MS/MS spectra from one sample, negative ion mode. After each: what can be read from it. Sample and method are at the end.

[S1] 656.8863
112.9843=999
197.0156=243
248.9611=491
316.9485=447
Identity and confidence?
Likely inorganic or metal-containing ion. Eluted at 4.2 min. Energy setting: 25.

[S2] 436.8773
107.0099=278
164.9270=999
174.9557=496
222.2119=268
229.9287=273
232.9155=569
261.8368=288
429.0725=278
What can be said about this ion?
Likely inorganic or metal-containing ion. Eluted at 3.9 min. Energy setting: 25.

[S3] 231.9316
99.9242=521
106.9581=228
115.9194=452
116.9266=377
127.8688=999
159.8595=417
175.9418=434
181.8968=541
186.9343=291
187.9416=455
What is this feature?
Likely inorganic or metal-containing ion. Eluted at 3.1 min. Energy setting: 25.

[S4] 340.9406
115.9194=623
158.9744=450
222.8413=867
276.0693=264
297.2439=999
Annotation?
Likely inorganic or metal-containing ion. The spectrum may be mixed. Eluted at 5.1 min. Energy setting: 25.

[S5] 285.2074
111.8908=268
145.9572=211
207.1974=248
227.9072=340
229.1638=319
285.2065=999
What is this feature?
Best ion formula, uncertain: C16H29O4-. Eluted at 5.2 min. Energy setting: 25.

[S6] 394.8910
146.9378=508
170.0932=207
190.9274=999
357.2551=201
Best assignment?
Likely inorganic or metal-containing ion. Eluted at 2.7 min. Energy setting: 25.

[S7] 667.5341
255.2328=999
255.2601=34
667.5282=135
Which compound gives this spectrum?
Formula candidates: C42H72N2O2P- (score 0.13, explains 61%). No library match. Eluted at 2.8 min. Energy setting: 25.

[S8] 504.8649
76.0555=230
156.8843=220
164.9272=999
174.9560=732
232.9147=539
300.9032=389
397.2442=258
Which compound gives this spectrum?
Likely inorganic or metal-containing ion. Eluted at 3.9 min. Energy setting: 25.

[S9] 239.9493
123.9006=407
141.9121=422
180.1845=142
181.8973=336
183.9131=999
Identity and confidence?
Likely inorganic or metal-containing ion. Eluted at 2.8 min. Energy setting: 25.

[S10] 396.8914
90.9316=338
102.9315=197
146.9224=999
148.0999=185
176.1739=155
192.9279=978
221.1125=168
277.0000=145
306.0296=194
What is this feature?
Likely inorganic or metal-containing ion. This scan alone may not settle the call. Eluted at 4.1 min. Energy setting: 25.

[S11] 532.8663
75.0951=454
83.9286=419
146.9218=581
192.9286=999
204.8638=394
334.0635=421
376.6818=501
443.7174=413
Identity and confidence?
Likely inorganic or metal-containing ion. Eluted at 4.1 min. Energy setting: 25.

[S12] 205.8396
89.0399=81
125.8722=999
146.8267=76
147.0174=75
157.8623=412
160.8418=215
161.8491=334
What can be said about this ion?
Likely inorganic or metal-containing ion. Eluted at 3.5 min. Energy setting: 25.

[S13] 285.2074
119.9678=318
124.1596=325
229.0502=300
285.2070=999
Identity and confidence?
Best ion formula, uncertain: C16H29O4-. Eluted at 3.6 min. Energy setting: 25.

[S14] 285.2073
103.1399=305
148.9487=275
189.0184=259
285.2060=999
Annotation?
Best ion formula, uncertain: C16H29O4-. Eluted at 2.9 min. Energy setting: 25.

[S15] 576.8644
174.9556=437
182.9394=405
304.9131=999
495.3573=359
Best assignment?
Likely inorganic or metal-containing ion. Eluted at 4.2 min. Energy setting: 25.

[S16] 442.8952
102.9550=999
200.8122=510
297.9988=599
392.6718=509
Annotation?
Likely inorganic or metal-containing ion. Eluted at 2.9 min. Energy setting: 25.

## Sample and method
Sample origin: Homo sapiens
Mass spectrometer: Thermo Q Exactive Orbitrap
Sample: blank or medium control
Sample: extract: methanol-chloroform lipid extraction; strain: RCC4; medium: DMEM with 10% fetal bovine serum; genotype: control shRNA (shNC); method: negative ion mode; material: renal cancer cells
Title: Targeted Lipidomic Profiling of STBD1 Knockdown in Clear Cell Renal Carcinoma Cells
